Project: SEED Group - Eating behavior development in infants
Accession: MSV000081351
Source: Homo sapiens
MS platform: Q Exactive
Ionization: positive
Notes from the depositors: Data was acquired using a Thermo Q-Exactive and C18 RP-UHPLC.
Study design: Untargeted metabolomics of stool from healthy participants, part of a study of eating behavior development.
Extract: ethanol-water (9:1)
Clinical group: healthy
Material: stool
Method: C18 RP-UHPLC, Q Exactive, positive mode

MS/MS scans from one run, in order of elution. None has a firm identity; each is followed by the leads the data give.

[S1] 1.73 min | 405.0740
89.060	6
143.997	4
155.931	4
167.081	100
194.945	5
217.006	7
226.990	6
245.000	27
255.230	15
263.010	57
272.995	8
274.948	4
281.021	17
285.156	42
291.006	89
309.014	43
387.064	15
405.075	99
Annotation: Tentative formulas, best first: C10H21N4O9S2+ (score 0.23, explains 71%); C13H18ClN6O5S+ (score 0.12, explains 80%). Neutral losses: H2O to 387.064. Low-mass fragments fit 167.081 C8H11N2O2+, 89.060 C4H9O2+.

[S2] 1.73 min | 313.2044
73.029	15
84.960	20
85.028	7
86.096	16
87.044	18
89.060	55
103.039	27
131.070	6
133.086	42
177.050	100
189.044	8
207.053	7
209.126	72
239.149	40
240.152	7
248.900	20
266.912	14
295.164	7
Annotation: Low-mass fragments fit 103.039 C4H7O3+, 89.060 C4H9O2+, 87.044 C4H7O2+. Often a marker: 89.060 (polyethylene glycol unit); isomers are possible.

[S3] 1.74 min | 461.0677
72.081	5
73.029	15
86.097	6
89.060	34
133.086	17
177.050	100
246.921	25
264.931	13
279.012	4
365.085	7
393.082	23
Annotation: Low-mass fragments fit 89.060 C4H9O2+, 86.097 C5H12N+, 73.029 C3H5O2+. Often a marker: 89.060 (polyethylene glycol unit); isomers are possible.

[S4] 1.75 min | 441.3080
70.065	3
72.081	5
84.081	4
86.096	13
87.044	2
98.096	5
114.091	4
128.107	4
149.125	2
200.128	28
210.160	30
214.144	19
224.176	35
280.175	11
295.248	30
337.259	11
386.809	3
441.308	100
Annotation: Low-mass fragments fit 98.096 C6H12N+, 86.096 C5H12N+, 72.081 C4H10N+. Often a marker: 86.096 (leucine or isoleucine immonium); isomers are possible.

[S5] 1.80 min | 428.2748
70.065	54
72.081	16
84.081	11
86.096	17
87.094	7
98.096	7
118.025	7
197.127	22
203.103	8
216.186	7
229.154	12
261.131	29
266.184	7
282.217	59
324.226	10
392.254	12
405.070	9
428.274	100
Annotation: Neutral losses: 2 H2O to 392.254, C6H10O4 to 282.217. Low-mass fragments fit 86.096 C5H12N+, 72.081 C4H10N+, 70.065 C4H8N+. Often a marker: 86.096 (leucine or isoleucine immonium), 70.065 (proline immonium); isomers are possible.

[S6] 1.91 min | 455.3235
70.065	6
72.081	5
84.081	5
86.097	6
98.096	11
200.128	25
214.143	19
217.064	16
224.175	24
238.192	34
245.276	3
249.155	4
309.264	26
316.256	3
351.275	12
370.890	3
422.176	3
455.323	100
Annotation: Low-mass fragments fit 98.096 C6H12N+, 86.097 C5H12N+, 70.065 C4H8N+. Often a marker: 86.097 (leucine or isoleucine immonium), 70.065 (proline immonium); isomers are possible.

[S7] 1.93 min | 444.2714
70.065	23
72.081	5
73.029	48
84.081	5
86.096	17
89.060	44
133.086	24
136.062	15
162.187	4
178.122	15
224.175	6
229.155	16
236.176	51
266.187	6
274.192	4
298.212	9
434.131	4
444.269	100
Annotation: Low-mass fragments fit 89.060 C4H9O2+, 73.029 C3H5O2+, 70.065 C4H8N+. Often a marker: 89.060 (polyethylene glycol unit), 70.065 (proline immonium); isomers are possible.

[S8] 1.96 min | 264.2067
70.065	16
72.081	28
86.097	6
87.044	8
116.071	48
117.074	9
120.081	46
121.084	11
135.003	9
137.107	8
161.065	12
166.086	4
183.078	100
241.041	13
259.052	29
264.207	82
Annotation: Low-mass fragments fit 120.081 C8H10N+, 72.081 C4H10N+, 70.065 C4H8N+. Often a marker: 120.081 (phenylalanine immonium), 70.065 (proline immonium); isomers are possible.

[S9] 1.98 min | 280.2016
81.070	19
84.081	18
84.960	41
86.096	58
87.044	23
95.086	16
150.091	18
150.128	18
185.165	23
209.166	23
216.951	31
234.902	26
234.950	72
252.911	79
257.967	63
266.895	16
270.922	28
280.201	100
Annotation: Low-mass fragments fit 87.044 C4H7O2+, 86.096 C5H12N+, 81.070 C6H9+. Often a marker: 86.096 (leucine or isoleucine immonium); isomers are possible.

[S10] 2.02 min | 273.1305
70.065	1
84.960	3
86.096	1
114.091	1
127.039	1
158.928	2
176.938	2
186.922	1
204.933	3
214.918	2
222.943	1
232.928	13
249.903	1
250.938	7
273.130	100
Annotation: Reads as inorganic or metal-containing ion.

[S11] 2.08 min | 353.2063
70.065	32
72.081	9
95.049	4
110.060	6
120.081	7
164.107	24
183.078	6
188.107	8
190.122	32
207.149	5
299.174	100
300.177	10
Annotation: Ion C18H29N2O5+, likely [M+H]+ of C18H28N2O5; structure open. Likely class: Carboxylic acids and derivatives. This scan alone may not settle the call.

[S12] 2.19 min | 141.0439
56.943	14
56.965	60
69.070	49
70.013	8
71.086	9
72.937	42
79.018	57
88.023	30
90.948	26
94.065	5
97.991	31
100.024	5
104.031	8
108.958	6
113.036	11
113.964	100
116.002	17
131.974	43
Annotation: Low-mass fragments fit 79.018 C5H3O+.

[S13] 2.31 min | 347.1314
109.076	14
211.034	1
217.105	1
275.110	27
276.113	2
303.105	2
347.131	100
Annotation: Ion C13H24NaO9+, likely [M+Na]+ of C13H24O9; structure open. Likely class: Carboxylic acids and derivatives. This scan alone may not settle the call.

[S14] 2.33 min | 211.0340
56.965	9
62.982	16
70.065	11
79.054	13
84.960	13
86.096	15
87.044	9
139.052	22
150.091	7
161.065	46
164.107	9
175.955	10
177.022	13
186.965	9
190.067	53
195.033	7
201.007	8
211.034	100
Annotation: Low-mass fragments fit 87.044 C4H7O2+.

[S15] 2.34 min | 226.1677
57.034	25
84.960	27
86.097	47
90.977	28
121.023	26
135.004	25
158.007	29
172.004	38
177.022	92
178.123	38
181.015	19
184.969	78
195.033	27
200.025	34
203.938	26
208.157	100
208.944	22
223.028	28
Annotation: Neutral losses: H2O to 208.157.

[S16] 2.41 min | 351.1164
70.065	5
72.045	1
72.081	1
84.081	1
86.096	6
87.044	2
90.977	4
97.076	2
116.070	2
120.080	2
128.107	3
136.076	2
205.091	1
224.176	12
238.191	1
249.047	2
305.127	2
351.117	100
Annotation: Ion C14H20N2NaO7+, likely [M+Na]+ of C14H20N2O7; structure open. This ion alone may not settle the call.

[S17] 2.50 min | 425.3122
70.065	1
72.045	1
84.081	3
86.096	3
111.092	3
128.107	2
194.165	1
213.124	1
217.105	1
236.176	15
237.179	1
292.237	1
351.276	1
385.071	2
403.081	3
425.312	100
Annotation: Tentative formulas, best first: C22H41N4O4+ (score 0.60, explains 79%). Top candidate: [M+H]+ of C22H40N4O4. If C22H41N4O4+: assigned ions: 236.176 C13H22N3O+, 128.107 C7H14NO+, 111.092 C6H11N2+, 86.096 C5H12N+, 84.081 C5H10N+, 72.045 C3H6NO+.

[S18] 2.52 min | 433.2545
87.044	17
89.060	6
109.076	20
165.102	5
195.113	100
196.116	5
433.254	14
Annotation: Tentative formulas, best first: C20H37N2O8+ (score 0.47, explains 93%). Low-mass fragments fit 109.076 C6H9N2+, 89.060 C4H9O2+, 87.044 C4H7O2+.

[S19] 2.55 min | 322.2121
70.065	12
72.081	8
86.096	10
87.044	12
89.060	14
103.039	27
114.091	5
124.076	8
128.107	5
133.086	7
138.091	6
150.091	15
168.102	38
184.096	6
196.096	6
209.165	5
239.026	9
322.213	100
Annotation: Assigned ions: 168.102 C9H14NO2+, 150.091 C9H12NO+, 103.039 C4H7O3+, 87.044 C4H7O2+, 86.096 C5H12N+, 70.065 C4H8N+. Tentative composition C17H28N3O3+.

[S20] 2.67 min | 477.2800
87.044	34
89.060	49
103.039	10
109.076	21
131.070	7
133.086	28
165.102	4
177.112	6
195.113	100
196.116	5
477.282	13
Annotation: Tentative formulas, best first: C22H41N2O9+ (score 0.61, explains 86%). If C22H41N2O9+: main product ions: 195.113 C10H15N2O2+, 131.070 C6H11O3+, 109.076 C6H9N2+, 103.039 C4H7O3+, 89.060 C4H9O2+, 87.044 C4H7O2+.

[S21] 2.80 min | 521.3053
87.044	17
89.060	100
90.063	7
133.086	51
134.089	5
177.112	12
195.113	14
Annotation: Tentative formulas, best first: C24H45N2O10+ (score 0.12, explains 80%). Low-mass fragments fit 89.060 C4H9O2+, 87.044 C4H7O2+. Often a marker: 89.060 (polyethylene glycol unit); isomers are possible.

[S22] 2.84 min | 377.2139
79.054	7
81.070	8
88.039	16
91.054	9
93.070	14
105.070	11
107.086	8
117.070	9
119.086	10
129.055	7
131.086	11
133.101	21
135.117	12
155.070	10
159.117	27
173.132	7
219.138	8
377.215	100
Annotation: Low-mass fragments fit 159.117 C12H15+, 93.070 C7H9+, 88.039 C3H6NO2+.

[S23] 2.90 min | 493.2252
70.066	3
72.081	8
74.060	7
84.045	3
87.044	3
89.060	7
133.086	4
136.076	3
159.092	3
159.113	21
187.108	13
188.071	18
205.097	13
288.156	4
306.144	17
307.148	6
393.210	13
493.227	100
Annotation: Low-mass fragments fit 159.113 C7H15N2O2+, 89.060 C4H9O2+, 72.081 C4H10N+. Often a marker: 89.060 (polyethylene glycol unit); isomers are possible.

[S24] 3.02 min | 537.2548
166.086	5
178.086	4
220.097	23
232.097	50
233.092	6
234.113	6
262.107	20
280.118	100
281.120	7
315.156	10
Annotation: Tentative formulas, best first: C25H37N4O9+ (score 0.20, explains 94%).

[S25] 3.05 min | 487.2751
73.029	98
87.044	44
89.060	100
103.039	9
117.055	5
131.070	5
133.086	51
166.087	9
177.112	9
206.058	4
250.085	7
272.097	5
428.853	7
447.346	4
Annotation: Fragment formulas: 89.060 C4H9O2+, 73.029 C3H5O2+. Ion C21H43O12+, likely [M+H]+ of C21H42O12; structure open.
Ranked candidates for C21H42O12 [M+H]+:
- O=C(O)CCOCCOCCOCCOCCOCCOCCOCCOCCOCCO, p=0.20
- COC(=O)COCCOCCOCCOCCOCCOCCOCCOCCOCCO, p=0.14
- other, p=0.66
